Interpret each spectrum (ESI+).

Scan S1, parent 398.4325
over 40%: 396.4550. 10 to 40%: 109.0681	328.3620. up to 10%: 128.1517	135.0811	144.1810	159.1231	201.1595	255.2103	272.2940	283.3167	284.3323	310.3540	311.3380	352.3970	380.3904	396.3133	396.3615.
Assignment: Tentative composition C26H56NO+. A better scan would help confirm this. Some main peaks are unassigned, so the spectrum may be mixed. Observed at 9.5 min.

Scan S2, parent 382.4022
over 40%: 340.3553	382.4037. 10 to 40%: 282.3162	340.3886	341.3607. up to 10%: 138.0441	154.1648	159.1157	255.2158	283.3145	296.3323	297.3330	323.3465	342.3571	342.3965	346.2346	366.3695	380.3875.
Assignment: Tentative composition C25H52NO+. A better scan would help confirm this. Observed at 9.5 min.

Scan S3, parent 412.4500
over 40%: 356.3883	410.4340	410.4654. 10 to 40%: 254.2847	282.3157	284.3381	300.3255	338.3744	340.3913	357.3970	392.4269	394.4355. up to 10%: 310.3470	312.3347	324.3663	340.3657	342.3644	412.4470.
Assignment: Tentative composition C27H58NO+. A better scan would help confirm this. Observed at 10.6 min.

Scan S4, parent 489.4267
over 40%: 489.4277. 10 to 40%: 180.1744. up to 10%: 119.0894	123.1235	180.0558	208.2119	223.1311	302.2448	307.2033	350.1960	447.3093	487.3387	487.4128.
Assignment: Tentative composition C30H58NaO3+. Another ion of the same compound would help confirm this. Observed at 9.4 min.

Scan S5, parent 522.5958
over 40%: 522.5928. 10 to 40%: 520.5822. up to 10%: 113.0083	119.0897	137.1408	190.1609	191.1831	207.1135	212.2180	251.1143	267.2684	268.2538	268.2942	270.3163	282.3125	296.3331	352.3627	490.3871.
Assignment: Formula candidates: C36H76N+, score 0.20. Observed at 9.5 min.

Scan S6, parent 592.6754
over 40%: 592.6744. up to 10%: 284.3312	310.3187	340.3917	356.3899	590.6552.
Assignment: Composition C41H86N+; not identified further. A better scan would help confirm this. Observed at 10.3 min.

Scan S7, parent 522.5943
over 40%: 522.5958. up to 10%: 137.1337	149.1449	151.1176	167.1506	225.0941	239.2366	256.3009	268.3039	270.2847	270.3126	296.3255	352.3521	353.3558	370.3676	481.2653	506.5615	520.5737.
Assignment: Tentative composition C36H76N+. Observed at 10.7 min.

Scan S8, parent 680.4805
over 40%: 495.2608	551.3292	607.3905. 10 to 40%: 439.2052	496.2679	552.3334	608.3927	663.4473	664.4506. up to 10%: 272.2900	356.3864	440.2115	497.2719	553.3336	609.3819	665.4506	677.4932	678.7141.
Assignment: Tentative composition C42H67NO4P+. Observed at 10.3 min.

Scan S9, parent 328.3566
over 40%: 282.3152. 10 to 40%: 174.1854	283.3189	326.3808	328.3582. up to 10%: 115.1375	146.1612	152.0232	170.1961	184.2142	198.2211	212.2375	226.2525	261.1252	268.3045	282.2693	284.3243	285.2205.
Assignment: C21H46NO+; most likely C21H45NO as [M+H]+. No structure assigned. A better scan would help confirm this. Observed at 10.0 min.
Peak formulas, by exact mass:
- 174.1854: C10H24NO+
- 212.2375: C14H30N+
- 282.3152: C19H40N+ loss of C2H6O
- 328.3582: C21H46NO+ precursor

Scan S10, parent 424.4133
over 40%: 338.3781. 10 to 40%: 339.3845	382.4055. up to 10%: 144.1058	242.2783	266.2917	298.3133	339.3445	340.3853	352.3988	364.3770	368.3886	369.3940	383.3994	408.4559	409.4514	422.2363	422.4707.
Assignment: Tentative composition C27H54NO2+. A better scan would help confirm this. Observed at 10.3 min.
Peak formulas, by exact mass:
- 338.3781: C23H48N+ loss of C4H6O2
- 368.3886: C24H50NO+ loss of C3H4O
- 382.4055: C25H52NO+ loss of C2H2O

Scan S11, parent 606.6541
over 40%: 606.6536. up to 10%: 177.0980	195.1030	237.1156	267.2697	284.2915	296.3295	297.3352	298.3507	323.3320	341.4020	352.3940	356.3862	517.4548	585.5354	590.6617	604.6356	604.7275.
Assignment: Likely siloxane background ion. A better scan would help confirm this. Observed at 9.9 min.

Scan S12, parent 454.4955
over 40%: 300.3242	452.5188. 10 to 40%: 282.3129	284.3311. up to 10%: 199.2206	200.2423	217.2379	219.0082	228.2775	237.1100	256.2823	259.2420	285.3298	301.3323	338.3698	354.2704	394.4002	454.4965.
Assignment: Tentative composition C30H64NO+. A better scan would help confirm this. Observed at 10.4 min.

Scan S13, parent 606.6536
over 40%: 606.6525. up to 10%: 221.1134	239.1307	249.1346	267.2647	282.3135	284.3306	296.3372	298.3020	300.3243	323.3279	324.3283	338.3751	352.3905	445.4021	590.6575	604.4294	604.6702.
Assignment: Unknown. Observed at 9.3 min.

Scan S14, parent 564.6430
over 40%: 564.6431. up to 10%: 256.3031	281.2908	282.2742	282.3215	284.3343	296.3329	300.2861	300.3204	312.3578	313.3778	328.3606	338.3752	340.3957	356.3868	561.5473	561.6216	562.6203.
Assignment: Tentative composition C39H82N+. Observed at 10.2 min.

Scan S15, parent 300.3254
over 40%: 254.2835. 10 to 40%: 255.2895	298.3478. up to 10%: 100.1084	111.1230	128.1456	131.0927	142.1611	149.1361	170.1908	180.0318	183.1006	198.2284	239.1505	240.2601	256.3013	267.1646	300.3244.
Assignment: Composition C19H42NO+; not identified further. A better scan would help confirm this. Observed at 9.4 min.

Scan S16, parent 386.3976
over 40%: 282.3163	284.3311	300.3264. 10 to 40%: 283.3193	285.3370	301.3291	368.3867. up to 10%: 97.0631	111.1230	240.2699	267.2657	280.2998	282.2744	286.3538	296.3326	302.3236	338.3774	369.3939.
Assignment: C24H52NO2+; most likely C24H51NO2 as [M+H]+. No structure assigned. Observed at 9.4 min.
Peak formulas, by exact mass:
- 282.3163: C19H40N+
- 284.3311: C19H42N+
- 300.3264: C19H42NO+ loss of C5H10O

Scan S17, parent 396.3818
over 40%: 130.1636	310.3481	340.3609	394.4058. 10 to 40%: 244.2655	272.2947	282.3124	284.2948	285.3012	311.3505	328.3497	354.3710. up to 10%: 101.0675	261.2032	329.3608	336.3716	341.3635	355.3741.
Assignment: Tentative composition C25H50NO2+. A better scan would help confirm this. Observed at 9.7 min.

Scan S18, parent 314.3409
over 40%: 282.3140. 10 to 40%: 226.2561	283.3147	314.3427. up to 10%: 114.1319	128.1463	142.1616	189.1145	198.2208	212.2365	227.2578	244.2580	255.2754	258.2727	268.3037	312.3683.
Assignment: Tentative composition C20H44NO+. A better scan would help confirm this. Observed at 9.8 min.

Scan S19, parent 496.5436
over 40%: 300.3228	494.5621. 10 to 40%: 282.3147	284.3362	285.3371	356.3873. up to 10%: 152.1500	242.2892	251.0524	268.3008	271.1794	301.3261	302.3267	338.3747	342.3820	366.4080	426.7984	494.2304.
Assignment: Composition C33H70NO+; not identified further. A better scan would help confirm this. Some main peaks are unassigned, so the spectrum may be mixed. Observed at 10.5 min.

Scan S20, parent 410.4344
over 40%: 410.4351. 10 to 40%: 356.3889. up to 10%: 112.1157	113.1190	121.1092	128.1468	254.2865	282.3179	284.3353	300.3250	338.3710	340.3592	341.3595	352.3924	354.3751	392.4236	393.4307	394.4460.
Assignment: Tentative composition C27H56NO+. A better scan would help confirm this. Observed at 10.7 min.
Possible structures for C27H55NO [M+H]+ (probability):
- 1-hydroxy-2,2,6,6-tetramethyl-4-octadecylpiperidine, CCCCCCCCCCCCCCCCCCC1CC(C)(C)N(O)C(C)(C)C1: 13%
- 13-(nitrosomethyl)hexacosane, CCCCCCCCCCCCCC(CCCCCCCCCCCC)CN=O: 3%
- not listed: 84%
Peak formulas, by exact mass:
- 254.2865: C17H36N+
- 282.3179: C19H40N+
- 340.3592: C22H46NO+ loss of C5H10
- 354.3751: C23H48NO+ loss of C4H8
- 356.3889: C23H50NO+ loss of C4H6
- 410.4351: C27H56NO+ precursor

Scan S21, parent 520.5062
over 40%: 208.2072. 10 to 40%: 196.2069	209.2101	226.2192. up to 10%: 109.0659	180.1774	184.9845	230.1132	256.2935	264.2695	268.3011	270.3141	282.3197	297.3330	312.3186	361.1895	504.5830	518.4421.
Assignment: Tentative composition C34H66NO2+. A better scan would help confirm this. Observed at 9.9 min.
Peak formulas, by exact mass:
- 196.2069: C13H26N+
- 208.2072: C14H26N+
- 226.2192: C14H28NO+

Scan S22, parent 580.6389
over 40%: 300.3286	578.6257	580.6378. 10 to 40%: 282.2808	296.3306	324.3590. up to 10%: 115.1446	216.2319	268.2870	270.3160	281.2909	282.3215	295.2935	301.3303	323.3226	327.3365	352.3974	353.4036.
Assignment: Tentative composition C39H82NO+. Observed at 10.6 min.

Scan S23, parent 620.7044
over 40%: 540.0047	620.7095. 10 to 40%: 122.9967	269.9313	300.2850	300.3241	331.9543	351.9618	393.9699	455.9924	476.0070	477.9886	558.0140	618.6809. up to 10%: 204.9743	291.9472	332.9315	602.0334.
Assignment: Likely inorganic or metal-containing ion. A better scan would help confirm this. Observed at 10.7 min.

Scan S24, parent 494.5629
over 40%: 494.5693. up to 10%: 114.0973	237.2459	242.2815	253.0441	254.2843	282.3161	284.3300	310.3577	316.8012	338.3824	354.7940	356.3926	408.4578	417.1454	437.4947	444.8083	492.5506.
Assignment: Tentative composition C34H72N+. A better scan would help confirm this. Observed at 10.1 min.

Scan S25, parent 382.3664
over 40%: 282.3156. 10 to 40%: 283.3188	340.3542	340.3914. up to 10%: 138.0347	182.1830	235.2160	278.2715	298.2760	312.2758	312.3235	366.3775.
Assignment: Tentative composition C24H48NO2+. A better scan would help confirm this. Observed at 9.6 min.
Peak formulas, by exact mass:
- 282.3156: C19H40N+
- 298.2760: C18H36NO2+ loss of C6H12

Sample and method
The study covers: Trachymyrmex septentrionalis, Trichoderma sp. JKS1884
Acquired on: maXis
Extract: dichloromethane:methanol 2:1
Time: day 4
Treatment: Trichoderma sp. JKS1884
Material: fungus garden
Title: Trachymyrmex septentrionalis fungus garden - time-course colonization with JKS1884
